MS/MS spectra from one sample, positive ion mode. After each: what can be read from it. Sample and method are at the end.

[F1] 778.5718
418.2716:100
392.2550:38 [C19H39NO5P+]
361.2477:22
637.5100:16
760.5211:16
387.2588:15
390.2675:4
Interpretation: The ion is C45H81NO7P+. This scan alone may not settle the call. Eluted at 21.8 min.

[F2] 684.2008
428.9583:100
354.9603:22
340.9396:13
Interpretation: Likely siloxane background ion. This scan alone may not settle the call. Eluted at 21.7 min.

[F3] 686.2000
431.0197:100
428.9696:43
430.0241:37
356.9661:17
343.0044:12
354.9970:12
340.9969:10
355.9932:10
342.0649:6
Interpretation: Likely siloxane background ion. This scan alone may not settle the call. Eluted at 21.7 min.

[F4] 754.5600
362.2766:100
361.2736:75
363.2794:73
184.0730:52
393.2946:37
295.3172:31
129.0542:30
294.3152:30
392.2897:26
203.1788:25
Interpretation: Low-mass fragments fit 129.0542 C6H9O3+. No confident formula. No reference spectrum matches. Eluted at 21.9 min.

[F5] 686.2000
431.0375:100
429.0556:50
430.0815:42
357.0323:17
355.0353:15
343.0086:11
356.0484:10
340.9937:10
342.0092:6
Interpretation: Likely siloxane background ion. This scan alone may not settle the call. Eluted at 21.5 min.

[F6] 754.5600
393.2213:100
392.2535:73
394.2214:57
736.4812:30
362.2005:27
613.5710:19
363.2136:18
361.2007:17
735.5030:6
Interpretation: Ranked ion formulas (unconfirmed): C46H76NO7+ 0.43. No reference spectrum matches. Eluted at 21.8 min.

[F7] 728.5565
392.3148:100 [C24H42NO3+]
337.3101:23 [C22H41O2+]
710.5765:11
Interpretation: Ion formula probably C41H79NO7P+. This scan alone may not settle the call. Eluted at 22.1 min.

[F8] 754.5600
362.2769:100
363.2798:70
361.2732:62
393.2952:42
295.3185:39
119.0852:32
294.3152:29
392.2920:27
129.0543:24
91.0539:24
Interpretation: Low-mass fragments fit 129.0543 C6H9O3+, 119.0852 C9H11+, 91.0539 C7H7+. No confident formula. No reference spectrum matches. Eluted at 21.8 min.

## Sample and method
Organism: Homo sapiens
Instrument: LTQ Velos ETD
Study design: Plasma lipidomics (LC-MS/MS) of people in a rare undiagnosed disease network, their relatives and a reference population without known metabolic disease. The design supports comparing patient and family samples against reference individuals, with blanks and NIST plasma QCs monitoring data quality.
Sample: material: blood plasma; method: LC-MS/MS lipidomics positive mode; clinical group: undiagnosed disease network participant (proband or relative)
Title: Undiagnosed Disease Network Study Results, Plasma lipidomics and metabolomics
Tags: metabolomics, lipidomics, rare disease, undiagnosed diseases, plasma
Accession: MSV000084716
